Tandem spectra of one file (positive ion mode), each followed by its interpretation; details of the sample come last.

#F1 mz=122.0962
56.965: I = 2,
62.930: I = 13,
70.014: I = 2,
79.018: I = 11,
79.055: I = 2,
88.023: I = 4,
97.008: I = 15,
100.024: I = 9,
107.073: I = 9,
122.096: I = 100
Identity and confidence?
Ion formula probably C8H12N+. It comes off at 0.6 min.

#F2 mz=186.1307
71.927: I = 7,
74.097: I = 43 "C4H12N+ (C6H8S lost)",
83.086: I = 7 "C6H11+ (C4H9NS lost)",
88.022: I = 100 "C3H6NS+ (C7H14 lost)",
93.037: I = 9,
95.016: I = 7,
118.089: I = 7,
129.002: I = 7,
163.115: I = 10,
164.983: I = 12
What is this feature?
Ion formula C10H20NS+; adduct and structure open. A better scan would help confirm this. It comes off at 3.8 min.

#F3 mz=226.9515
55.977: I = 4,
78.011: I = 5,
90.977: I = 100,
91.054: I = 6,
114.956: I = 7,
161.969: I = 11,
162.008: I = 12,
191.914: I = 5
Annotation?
Reads as inorganic or metal-containing ion. It comes off at 6.1 min.

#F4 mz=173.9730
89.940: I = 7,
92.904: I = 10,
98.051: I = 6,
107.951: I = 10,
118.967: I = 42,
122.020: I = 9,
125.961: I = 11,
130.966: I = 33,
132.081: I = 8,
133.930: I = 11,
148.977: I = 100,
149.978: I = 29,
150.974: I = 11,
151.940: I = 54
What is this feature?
Reads as inorganic or metal-containing ion. It comes off at 6.7 min.

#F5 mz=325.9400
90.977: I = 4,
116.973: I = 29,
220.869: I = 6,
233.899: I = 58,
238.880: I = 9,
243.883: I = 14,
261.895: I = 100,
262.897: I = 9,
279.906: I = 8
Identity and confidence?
Reads as inorganic or metal-containing ion. It comes off at 8.3 min.

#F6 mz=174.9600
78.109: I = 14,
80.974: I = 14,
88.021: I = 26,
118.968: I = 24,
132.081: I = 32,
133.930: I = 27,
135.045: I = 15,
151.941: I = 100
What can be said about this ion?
Reads as inorganic or metal-containing ion. It comes off at 8.3 min.

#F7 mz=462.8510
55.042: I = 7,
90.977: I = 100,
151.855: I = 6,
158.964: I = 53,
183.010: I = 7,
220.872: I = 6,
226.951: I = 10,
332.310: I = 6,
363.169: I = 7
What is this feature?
Reads as salt cluster ion (C4H8O10Cl2Na6K+). It comes off at 9.6 min.

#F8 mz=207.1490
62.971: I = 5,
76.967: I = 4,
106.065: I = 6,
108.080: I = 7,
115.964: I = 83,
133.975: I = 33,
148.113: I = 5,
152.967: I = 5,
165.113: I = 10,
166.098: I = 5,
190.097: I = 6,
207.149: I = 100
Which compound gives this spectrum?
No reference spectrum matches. Formula: undetermined. It comes off at 11.7 min.

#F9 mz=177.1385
88.022: I = 5,
134.096: I = 100 "C9H12N+ (C2H5N lost)",
177.138: I = 59 "C11H17N2+ (precursor)"
Identity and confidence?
Ion C11H17N2+, likely [M+H]+ of C11H16N2; structure open. It comes off at 11.7 min.
Ranked candidates for C11H16N2 [M+H]+: 1-(3-Methylphenyl)piperazine, Cc1cccc(N2CCNCC2)c1: 20% | 1-(4-methylphenyl)piperazine, Cc1ccc(N2CCNCC2)cc1: 5% | Ortho-Methylphenylpiperazine, Cc1ccccc1N1CCNCC1: 3% | 1-methyl-3-phenylpiperazine, CN1CCNC(c2ccccc2)C1: 3% | something else: 69%

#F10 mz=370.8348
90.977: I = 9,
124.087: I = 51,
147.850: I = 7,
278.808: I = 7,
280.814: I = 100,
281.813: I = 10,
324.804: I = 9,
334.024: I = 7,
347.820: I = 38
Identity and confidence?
Reads as inorganic or metal-containing ion. It comes off at 12.0 min.

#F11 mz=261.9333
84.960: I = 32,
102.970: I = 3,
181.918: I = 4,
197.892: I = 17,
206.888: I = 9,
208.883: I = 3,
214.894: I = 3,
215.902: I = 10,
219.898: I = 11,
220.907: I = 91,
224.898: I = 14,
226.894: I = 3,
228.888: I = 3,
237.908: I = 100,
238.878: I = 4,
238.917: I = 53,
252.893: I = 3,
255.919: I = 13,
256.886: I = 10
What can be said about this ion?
Reads as inorganic or metal-containing ion. It comes off at 12.2 min.

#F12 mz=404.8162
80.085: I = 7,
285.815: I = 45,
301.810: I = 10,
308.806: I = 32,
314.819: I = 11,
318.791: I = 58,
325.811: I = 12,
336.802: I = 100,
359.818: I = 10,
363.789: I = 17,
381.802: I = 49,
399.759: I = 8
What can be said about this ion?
Reads as inorganic or metal-containing ion. It comes off at 12.5 min.

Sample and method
Instrument: Q Exactive
Run details: run type: blank
Title: ONR Primary - Rat - fecal
Tags: ONR, Stool, metabolomics, sleep, GNPS
